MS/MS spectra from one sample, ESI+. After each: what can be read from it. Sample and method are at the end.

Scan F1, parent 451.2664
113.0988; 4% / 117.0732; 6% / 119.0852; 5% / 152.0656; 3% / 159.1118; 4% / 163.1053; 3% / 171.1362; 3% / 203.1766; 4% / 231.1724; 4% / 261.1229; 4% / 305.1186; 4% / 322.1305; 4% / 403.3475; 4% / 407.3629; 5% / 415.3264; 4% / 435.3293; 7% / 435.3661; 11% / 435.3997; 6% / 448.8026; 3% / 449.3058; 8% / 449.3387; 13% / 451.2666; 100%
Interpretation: Composition C23H40NaO7+; not identified further. Another ion of the same compound would help confirm this. Elutes at 7.0 min.

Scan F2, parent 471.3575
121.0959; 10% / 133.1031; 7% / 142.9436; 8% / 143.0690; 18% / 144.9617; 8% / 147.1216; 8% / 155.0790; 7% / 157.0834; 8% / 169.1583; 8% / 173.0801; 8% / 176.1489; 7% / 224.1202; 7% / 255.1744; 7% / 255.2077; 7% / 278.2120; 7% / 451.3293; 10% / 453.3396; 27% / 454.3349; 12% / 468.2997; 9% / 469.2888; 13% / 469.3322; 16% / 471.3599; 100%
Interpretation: Ion formula probably C29H47N2O3+. Elutes at 7.0 min.

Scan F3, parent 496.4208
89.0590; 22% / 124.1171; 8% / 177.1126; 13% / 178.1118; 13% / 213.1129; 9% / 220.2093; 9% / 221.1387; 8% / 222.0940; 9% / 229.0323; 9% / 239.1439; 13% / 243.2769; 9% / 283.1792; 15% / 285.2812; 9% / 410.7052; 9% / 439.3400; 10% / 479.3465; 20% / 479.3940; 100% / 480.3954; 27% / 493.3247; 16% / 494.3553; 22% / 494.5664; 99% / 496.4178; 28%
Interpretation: Ion formula probably C26H58NO7+. A better scan would help confirm this. Elutes at 7.0 min.

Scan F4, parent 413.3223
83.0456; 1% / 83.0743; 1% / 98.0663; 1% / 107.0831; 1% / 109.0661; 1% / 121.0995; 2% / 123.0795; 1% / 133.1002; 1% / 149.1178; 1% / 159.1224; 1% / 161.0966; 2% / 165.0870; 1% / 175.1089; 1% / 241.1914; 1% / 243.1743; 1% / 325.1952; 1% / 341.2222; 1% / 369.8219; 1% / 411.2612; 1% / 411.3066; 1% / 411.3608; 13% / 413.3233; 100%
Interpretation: Ion formula probably C22H46NaO5+. Another ion of the same compound would help confirm this. Elutes at 7.1 min.

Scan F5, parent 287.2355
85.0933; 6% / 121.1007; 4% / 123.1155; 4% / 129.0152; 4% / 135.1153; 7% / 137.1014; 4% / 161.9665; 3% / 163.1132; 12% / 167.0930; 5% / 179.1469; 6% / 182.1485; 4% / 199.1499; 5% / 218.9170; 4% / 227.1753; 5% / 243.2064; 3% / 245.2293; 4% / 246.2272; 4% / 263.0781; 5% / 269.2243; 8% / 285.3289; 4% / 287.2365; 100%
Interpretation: Composition C20H31O+; not identified further. A better scan would help confirm this. Elutes at 7.1 min.

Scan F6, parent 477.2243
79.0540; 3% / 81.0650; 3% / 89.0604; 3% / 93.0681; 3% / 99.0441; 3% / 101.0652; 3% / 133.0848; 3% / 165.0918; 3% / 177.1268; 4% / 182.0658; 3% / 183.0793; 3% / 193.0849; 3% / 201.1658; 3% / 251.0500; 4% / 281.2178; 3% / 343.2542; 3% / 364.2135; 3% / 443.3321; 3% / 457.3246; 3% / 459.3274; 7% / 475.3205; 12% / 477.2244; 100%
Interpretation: By mass alone: 89.0604 C4H9O2+, 79.0540 C6H7+. Possible markers: 89.0604 (polyethylene glycol unit). No confident formula. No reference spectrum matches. Elutes at 7.1 min.

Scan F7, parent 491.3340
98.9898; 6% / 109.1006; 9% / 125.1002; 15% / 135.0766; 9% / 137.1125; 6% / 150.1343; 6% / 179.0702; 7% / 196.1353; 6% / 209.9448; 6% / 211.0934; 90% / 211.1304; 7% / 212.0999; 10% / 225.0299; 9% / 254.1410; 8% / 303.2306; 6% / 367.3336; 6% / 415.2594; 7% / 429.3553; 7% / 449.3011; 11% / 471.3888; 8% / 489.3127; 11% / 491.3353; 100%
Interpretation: Ion formula probably C29H47O6+. A better scan would help confirm this. Some main peaks are unassigned, so the spectrum may be mixed. Elutes at 7.1 min.

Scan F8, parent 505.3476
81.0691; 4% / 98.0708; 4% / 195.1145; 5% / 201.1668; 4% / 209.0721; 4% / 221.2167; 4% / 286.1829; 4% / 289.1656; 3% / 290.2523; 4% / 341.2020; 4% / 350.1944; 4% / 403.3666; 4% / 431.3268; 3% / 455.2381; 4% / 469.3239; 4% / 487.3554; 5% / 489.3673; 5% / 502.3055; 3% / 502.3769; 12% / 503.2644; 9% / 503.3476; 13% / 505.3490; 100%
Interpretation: Ion formula probably C30H49O6+. A better scan would help confirm this. Elutes at 7.1 min.

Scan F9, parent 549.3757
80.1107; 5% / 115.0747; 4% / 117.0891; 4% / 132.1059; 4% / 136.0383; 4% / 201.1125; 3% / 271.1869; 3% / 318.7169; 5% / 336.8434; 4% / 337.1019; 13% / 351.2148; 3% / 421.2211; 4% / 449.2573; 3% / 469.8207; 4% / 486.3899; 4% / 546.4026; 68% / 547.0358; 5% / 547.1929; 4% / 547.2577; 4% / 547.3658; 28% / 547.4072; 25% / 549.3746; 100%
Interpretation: Ion formula probably C32H53O7+. A better scan would help confirm this. Elutes at 7.1 min.

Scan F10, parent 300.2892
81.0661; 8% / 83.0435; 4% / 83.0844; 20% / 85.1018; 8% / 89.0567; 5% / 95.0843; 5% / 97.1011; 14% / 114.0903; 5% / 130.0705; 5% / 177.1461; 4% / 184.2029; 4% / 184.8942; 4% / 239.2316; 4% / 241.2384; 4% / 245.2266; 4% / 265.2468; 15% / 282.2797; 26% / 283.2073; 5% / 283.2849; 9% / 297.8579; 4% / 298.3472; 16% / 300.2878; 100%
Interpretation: Likely formula C18H37NO2 ([M+H]+, ion C18H38NO2+). Elutes at 7.1 min.

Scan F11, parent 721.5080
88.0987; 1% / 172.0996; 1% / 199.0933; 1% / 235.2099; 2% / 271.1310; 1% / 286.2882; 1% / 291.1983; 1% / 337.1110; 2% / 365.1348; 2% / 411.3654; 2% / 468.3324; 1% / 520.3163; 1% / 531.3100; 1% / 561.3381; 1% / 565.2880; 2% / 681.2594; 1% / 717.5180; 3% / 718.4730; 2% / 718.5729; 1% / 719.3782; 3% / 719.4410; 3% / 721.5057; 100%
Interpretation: Ion formula probably C36H74NaO12+. Another ion of the same compound would help confirm this. Elutes at 7.1 min.

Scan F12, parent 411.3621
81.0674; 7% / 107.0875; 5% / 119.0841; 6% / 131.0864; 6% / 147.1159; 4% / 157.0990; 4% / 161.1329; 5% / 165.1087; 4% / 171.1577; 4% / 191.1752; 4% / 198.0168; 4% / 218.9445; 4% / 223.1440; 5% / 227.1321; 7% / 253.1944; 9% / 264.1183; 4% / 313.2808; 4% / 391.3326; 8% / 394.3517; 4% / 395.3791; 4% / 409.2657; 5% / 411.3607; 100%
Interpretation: Ion formula probably C29H47O+. Elutes at 7.2 min.

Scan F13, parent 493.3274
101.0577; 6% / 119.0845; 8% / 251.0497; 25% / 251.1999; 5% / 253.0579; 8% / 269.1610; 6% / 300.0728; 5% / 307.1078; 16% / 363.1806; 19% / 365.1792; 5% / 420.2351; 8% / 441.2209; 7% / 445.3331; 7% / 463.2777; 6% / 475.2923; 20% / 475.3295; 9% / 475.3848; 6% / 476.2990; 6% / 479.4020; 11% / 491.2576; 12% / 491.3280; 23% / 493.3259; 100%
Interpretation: Ion formula probably C30H46NaO4+. A better scan would help confirm this. Elutes at 7.2 min.

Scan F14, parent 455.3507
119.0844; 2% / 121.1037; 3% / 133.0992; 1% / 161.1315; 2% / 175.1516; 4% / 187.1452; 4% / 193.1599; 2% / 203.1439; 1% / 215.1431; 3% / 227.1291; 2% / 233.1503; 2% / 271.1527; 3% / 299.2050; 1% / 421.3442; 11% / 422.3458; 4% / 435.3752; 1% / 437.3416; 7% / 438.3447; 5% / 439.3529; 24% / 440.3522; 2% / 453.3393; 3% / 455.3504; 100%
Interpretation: Composition C30H47O3+; not identified further. A better scan would help confirm this. Elutes at 7.2 min.

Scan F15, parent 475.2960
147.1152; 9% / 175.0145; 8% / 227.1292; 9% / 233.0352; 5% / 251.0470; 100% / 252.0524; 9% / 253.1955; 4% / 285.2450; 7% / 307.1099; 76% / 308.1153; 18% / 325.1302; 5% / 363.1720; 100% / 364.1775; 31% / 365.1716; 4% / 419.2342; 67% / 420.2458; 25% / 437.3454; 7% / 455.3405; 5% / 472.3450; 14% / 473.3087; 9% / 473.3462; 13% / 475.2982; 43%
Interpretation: Likely formula C28H43O4P ([M+H]+, ion C28H44O4P+). Confidence 0.86. Elutes at 7.2 min.
Structure candidates for C28H43O4P [M+H]+, most likely first: bis(2,4-ditert-butylphenyl) hydrogen phosphate, CC(C)(C)c1ccc(OP(=O)(O)Oc2ccc(C(C)(C)C)cc2C(C)(C)C)c(C(C)(C)C)c1: 0.30; bis(2,6-ditert-butylphenyl) hydrogen phosphate, CC(C)(C)c1cccc(C(C)(C)C)c1OP(=O)(O)Oc1c(C(C)(C)C)cccc1C(C)(C)C: 0.07; CC(C)(C)CC(C)(C)c1ccc(OP(=O)(O)Oc2ccc(C(C)(C)CC(C)(C)C)cc2)cc1: 0.04; bis(3,5-ditert-butylphenyl) hydrogen phosphate, CC(C)(C)c1cc(OP(=O)(O)Oc2cc(C(C)(C)C)cc(C(C)(C)C)c2)cc(C(C)(C)C)c1: 0.03; other: 0.56
Assigned peaks: 475.2982 C28H44O4P+ (precursor); 419.2342 C24H36O4P+ (C4H8 lost); 363.1720 C20H28O4P+; 307.1099 C16H20O4P+; 253.1955 C19H25+; 233.0352 C12H10O3P+; 175.0145 C6H8O4P+; 147.1152 C11H15+

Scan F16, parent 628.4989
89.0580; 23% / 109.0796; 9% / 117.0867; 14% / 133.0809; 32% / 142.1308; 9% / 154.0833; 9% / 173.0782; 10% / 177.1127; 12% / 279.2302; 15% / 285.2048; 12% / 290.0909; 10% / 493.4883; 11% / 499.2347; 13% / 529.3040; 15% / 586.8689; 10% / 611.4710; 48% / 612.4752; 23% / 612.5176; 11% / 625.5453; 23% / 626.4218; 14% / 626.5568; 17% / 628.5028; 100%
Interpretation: Losses from the precursor: NH3 to 611.4710. No confident formula. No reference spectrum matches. Elutes at 7.2 min.

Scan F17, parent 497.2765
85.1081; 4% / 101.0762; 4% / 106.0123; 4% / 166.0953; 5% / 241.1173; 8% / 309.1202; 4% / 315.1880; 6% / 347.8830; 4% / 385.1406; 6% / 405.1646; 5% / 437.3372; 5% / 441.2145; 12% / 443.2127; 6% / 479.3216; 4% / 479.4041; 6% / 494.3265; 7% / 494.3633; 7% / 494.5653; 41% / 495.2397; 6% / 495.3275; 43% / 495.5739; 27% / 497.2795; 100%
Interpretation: Losses from the precursor: C4H8 to 441.2145. No confident formula. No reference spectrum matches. Elutes at 7.2 min.

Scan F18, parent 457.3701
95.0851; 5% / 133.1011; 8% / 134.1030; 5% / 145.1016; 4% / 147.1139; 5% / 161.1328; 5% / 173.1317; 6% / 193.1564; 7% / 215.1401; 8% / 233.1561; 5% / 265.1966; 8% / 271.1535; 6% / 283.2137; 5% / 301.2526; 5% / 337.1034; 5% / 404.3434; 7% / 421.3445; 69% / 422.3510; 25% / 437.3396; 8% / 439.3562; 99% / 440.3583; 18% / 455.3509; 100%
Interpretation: Losses from the precursor: H2O to 439.3562. Ranked ion formulas (unconfirmed): C30H49O3+ (72% of fragment height). Assuming C30H49O3+: assigned ions: 439.3562 C30H47O2+, 421.3445 C30H45O+, 301.2526 C21H33O+, 193.1564 C13H21O+, 173.1317 C13H17+, 161.1328 C12H17+, 145.1016 C11H13+, 133.1011 C10H13+, 95.0851 C7H11+. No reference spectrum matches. Elutes at 7.2 min.

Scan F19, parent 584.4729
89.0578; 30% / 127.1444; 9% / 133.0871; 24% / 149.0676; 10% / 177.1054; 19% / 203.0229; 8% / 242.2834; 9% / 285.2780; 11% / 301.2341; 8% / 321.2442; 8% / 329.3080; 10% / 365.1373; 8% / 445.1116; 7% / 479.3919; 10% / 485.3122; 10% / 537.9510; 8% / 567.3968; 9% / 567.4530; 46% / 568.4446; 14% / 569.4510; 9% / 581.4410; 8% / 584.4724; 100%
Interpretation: Ion formula probably C30H66NO9+. Elutes at 7.2 min.

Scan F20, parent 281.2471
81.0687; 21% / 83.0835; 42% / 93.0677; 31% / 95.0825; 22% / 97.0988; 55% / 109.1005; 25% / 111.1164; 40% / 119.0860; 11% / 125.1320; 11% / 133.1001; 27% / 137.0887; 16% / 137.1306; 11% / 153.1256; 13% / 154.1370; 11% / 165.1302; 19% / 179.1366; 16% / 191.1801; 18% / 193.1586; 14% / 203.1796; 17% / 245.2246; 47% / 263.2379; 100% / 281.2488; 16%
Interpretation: Composition C18H33O2+; not identified further. A better scan would help confirm this. Elutes at 7.2 min.

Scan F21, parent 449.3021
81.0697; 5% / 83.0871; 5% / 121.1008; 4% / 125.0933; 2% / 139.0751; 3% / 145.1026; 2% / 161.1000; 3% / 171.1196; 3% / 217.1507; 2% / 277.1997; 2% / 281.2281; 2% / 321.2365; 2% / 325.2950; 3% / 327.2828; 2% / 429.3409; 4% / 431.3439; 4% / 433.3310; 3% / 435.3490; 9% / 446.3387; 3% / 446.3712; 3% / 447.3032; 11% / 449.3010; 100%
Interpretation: By mass alone: 121.1008 C9H13+, 81.0697 C6H9+. No confident formula. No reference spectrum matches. Elutes at 7.2 min.

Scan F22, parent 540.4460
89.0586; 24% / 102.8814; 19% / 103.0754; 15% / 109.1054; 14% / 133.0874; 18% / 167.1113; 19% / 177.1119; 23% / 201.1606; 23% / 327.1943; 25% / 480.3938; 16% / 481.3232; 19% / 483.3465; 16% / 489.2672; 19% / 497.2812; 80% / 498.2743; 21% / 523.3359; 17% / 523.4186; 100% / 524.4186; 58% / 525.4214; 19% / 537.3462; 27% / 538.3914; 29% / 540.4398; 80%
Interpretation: Losses from the precursor: NH3 to 523.4186. By mass alone: 89.0586 C4H9O2+. Possible markers: 89.0586 (polyethylene glycol unit). No confident formula. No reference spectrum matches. Elutes at 7.2 min.

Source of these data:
Organism or sample type: Homo sapiens
Acquired on: maXis
Material: feces
Study: Danone fermentation study
Keywords: fecal, fermentation, fermented foods
